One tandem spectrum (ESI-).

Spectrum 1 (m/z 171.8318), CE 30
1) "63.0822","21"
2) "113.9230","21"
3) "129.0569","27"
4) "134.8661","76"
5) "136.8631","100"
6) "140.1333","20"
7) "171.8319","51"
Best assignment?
Reads as inorganic or metal-containing ion. This scan alone may not settle the call. (p = 0.78). RT 322 s.

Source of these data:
Mass spectrometer: Thermo Orbitrap Exploris 120
Sample: strain: isolate D73; treatment: psychrophilic isolate inoculated, 6.5 C for 10 days; group: psychrophile; material: sterilized milk culture; method: negative ion mode; chromatography: Reversed phase; ACQUITY UPLC HSS T3 (150 x 2.1mm,1.8um)
Study: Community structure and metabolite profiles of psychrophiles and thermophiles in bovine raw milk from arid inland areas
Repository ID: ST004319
